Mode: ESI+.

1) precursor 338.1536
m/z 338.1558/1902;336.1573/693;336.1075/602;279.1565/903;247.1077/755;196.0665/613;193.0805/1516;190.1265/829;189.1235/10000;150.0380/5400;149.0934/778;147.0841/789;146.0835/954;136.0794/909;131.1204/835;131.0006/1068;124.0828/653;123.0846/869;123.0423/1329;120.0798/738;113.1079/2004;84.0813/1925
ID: Small ions: 149.0934 C5H13N2O3+, 113.1079 C6H13N2+, 84.0813 C5H10N+. Commonly read as 84.0813 (lysine or pipecolate immonium), though other structures fit. No formula scored well. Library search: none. Elutes at 0.5 min.

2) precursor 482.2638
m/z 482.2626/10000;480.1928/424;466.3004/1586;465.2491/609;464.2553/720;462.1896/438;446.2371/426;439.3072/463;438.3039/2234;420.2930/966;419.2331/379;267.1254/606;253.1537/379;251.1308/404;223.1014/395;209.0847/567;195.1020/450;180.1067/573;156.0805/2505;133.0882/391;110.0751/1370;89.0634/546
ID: Neutral losses: H2O to 464.2553. No formula scored well. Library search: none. Elutes at 4.3 min.

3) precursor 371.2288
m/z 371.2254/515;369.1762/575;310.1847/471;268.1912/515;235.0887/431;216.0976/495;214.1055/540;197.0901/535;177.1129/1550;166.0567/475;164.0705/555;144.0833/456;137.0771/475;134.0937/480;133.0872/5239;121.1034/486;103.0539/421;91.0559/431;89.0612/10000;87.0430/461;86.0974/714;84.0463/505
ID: Ion formula probably C16H35O9+. Confidence 0.62. Elutes at 3.3 min.
Fragment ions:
89.0612 C4H9O2+
91.0559 C7H7+
133.0872 C6H13O3+
177.1129 C8H17O4+

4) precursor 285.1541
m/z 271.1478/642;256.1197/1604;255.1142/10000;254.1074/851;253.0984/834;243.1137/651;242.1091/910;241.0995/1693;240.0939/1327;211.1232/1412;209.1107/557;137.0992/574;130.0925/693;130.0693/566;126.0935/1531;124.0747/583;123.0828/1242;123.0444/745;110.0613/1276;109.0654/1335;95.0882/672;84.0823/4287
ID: Small ions: 84.0823 C5H10N+. Commonly read as 84.0823 (lysine or pipecolate immonium), though other structures fit. No formula scored well. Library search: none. Elutes at 3.9 min.

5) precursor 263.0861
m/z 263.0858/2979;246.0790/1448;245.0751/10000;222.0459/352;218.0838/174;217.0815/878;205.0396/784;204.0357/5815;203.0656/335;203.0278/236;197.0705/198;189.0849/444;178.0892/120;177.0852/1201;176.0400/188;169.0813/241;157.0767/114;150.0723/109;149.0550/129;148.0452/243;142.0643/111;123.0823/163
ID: Candidate ion formulas, none certain: C13H15N2O2S+ (score 0.68, explains 52%). Top candidate: [M+H]+ of C13H14N2O2S. Assuming C13H15N2O2S+: main product ions: 245.0751 C13H13N2OS+, 217.0815 C12H13N2S+. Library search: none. Elutes at 4.1 min.

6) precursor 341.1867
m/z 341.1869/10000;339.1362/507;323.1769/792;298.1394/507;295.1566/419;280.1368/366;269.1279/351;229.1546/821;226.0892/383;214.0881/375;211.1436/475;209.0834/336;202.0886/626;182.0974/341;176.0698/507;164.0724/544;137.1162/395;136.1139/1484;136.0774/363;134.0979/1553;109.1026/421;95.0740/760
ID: C20H25N2O3+; most likely C20H24N2O3 as [M+H]+. No structure assigned. Confidence 0.76. Elutes at 3.6 min.
Fragment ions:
109.1026 C8H13+
134.0979 C9H12N+
136.0774 C8H10NO+
136.1139 C9H14N+
164.0724 C9H10NO2+
182.0974 C13H12N+
202.0886 C12H12NO2+
214.0881 C13H12NO2+
226.0892 C14H12NO2+
280.1368 C18H18NO2+ loss of C2H7NO
323.1769 C20H23N2O2+ loss of H2O
341.1869 precursor
Ranked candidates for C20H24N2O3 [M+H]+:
C=CC1CN2CCC1CC2C(O)c1cc(=O)[nH]c2ccc(OC)cc12 (0.16)
Quinine N-Oxide, C=CC1C[N+]2([O-])CCC1CC2C(O)c1ccnc2ccc(OC)cc12 (0.15)
C=CC1CN2CCC1CC2C(O)C1=c2cc(OC)ccc2=NC(=O)C1 (0.09)
not listed (0.60)

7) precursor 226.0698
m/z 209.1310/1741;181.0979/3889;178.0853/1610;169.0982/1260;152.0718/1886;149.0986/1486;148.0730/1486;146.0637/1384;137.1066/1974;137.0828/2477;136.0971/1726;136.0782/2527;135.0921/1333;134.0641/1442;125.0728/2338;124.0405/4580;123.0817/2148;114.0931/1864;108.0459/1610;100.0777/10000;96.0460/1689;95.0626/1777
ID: Small ions: 114.0931 C6H12NO+, 96.0460 C5H6NO+. No formula scored well. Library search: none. Elutes at 0.3 min.

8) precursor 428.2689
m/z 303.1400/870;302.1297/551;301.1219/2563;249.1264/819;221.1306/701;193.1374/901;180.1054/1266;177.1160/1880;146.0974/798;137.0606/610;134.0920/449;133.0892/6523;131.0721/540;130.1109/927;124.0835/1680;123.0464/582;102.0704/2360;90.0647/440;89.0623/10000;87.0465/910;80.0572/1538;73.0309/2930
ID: Small ions: 146.0974 C10H12N+, 131.0721 C6H11O3+. No formula scored well. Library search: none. Elutes at 4.3 min.

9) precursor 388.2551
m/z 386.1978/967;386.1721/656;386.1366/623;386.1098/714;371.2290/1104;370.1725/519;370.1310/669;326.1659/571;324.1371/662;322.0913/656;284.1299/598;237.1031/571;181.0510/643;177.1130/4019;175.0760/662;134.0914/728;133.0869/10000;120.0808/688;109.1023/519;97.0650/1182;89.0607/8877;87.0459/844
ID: Likely Octaethylene glycol, OCCOCCOCCOCCOCCOCCOCCOCCO (C16H34O9, [M+NH4]+). Confidence 0.88. Elutes at 3.3 min.
Fragment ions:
89.0607 C4H9O2+
97.0650 C6H9O+
109.1023 C8H13+
133.0869 C6H13O3+
175.0760 C11H11O2+
177.1130 C8H17O4+
181.0510 C9H9O4+
371.2290 C16H35O9+ loss of NH3
Ranked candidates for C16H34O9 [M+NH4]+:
Octaethylene glycol, OCCOCCOCCOCCOCCOCCOCCOCCO (0.88)
not listed (0.12)

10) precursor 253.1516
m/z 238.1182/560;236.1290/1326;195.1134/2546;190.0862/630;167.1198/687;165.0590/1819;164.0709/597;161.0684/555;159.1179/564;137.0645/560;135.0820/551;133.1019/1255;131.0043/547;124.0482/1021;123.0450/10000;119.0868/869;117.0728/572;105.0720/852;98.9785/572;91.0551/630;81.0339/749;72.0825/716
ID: No formula scored well. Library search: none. Elutes at 0.5 min.

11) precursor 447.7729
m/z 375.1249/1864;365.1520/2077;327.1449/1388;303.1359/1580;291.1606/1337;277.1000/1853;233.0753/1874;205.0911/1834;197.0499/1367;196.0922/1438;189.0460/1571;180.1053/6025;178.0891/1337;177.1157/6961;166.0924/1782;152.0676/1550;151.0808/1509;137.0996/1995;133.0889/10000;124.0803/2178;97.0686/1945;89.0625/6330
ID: No formula scored well. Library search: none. Elutes at 4.3 min.

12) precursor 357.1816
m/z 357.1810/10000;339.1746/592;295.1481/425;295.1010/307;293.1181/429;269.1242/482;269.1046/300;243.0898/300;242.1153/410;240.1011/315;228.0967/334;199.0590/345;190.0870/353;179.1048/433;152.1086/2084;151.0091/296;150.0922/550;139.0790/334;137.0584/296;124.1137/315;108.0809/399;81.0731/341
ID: Candidate ion formulas, none certain: C20H25N2O4+ (score 0.83, explains 60%). Top candidate: [M+H]+ of C20H24N2O4. Assuming C20H25N2O4+: peaks explained: 339.1746 C20H23N2O3+, 295.1481 C18H19N2O2+, 293.1181 C19H17O3+, 190.0870 C11H12NO2+, 179.1048 C6H15N2O4+, 152.1086 C9H14NO+, 150.0922 C9H12NO+, 124.1137 C8H14N+, 108.0809 C7H10N+. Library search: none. Elutes at 2.9 min.

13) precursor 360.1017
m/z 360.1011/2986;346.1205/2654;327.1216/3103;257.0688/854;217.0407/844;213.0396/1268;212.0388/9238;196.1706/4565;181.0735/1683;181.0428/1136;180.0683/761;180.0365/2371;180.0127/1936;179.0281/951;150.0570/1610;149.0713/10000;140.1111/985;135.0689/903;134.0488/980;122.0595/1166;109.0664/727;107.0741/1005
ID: Likely Omeprazole sulfide 5-carboxylic acid, COc1ccc2nc(SCc3ncc(C(=O)O)c(OC)c3C)[nH]c2c1 (C17H17N3O4S, [M+H]+). Likely class: Benzimidazoles. Confidence 0.78. Elutes at 3.7 min.
Fragment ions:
107.0741 C7H9N+•
109.0664 C7H9O+
149.0713 C8H9N2O+
150.0570 C8H8NO2+
179.0281 C8H7N2OS+
180.0127 C8H6NO2S+
180.0365 C8H8N2OS+•
212.0388 C9H10NO3S+
360.1011 precursor
Ranked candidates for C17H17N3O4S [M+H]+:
Omeprazole sulfide 5-carboxylic acid, COc1ccc2nc(SCc3ncc(C(=O)O)c(OC)c3C)[nH]c2c1 (0.78)
COC(=O)c1c[nH]c(CSc2nc3ccc(OC)cc3[nH]2)c(C)c1=O (in silico) (0.04)
not listed (0.18)

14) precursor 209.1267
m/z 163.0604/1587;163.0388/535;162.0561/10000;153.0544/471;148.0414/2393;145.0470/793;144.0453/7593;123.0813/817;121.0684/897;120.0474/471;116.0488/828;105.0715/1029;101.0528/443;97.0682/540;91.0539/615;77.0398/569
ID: The ion is C9H18N2NaO2+. This ion alone may not settle the call. Some main peaks are unassigned, so the spectrum may be mixed. Elutes at 0.8 min.

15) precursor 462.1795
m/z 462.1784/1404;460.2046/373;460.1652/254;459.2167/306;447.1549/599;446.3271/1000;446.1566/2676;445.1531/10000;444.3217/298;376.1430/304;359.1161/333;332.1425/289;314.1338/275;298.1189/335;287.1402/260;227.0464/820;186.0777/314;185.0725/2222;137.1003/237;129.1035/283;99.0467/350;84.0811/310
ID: C24H24N5O5+; most likely C24H23N5O5 as [M+H]+. No structure assigned. Confidence 0.72. Elutes at 3.9 min.
Fragment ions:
185.0725 C11H9N2O+
227.0464 C12H7N2O3+
445.1531 C24H21N4O5+ loss of NH3
462.1784 precursor
Ranked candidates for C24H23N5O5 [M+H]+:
NC(=O)c1nn(-c2ccc(O)cc2)c2c1CCN(c1ccc(N3CCC(O)CC3=O)cc1)C2=O (in silico) (0.12)
not listed (0.88)

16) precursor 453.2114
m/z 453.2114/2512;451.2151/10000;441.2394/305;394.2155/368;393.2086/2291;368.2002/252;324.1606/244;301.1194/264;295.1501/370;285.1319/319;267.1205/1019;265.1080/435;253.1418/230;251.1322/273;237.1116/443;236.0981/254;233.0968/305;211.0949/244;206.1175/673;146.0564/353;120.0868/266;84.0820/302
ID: The ion is C18H38KO10+. This ion alone may not settle the call. Some main peaks are unassigned, so the spectrum may be mixed. Elutes at 3.5 min.

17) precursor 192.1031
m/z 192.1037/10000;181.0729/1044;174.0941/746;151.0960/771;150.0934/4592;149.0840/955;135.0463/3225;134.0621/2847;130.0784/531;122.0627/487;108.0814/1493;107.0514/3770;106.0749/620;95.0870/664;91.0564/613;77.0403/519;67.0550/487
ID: Ion formula probably C11H14NO2+. The call may need more than this one scan. Elutes at 2.8 min.

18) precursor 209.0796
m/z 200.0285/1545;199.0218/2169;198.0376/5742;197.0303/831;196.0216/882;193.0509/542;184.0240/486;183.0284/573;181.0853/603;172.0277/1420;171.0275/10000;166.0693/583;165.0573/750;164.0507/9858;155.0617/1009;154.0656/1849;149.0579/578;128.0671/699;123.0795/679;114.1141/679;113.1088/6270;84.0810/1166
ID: No formula scored well. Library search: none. Elutes at 3.1 min.

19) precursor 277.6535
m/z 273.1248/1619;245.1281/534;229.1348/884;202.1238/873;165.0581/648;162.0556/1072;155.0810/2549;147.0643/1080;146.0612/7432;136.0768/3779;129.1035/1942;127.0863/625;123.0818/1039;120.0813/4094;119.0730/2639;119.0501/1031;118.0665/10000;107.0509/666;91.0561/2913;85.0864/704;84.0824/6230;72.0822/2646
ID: Small ions: 72.0822 C4H10N+. No formula scored well. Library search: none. Elutes at 3.5 min.

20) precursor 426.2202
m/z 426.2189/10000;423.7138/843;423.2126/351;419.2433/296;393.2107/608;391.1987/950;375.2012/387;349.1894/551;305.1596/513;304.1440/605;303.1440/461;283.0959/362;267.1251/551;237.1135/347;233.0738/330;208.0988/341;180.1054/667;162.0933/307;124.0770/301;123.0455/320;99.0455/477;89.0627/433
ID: Small ions: 124.0770 C7H10NO+, 123.0455 C7H7O2+, 99.0455 C5H7O2+. No formula scored well. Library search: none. Elutes at 4.2 min.

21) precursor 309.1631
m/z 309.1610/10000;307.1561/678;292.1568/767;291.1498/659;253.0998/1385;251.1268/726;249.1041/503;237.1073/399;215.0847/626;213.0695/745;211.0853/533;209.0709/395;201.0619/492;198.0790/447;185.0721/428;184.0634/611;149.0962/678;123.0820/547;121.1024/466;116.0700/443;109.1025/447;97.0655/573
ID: Small ions: 121.1024 C9H13+, 109.1025 C8H13+. No formula scored well. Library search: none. Elutes at 2.9 min.

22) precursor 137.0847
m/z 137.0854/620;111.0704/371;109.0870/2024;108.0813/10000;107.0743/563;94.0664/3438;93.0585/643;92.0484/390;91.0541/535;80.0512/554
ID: Small ions: 108.0813 C7H10N+, 94.0664 C6H8N+. No formula scored well. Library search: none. Elutes at 3.7 min.

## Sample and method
Source given for the study: Homo sapiens
MS platform: maXis
Extract: ethanol
Method: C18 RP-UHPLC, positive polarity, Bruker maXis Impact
Study: CIAO C18-LC-MS/MS Positive Polarity
Tags: fecal, plasma, food
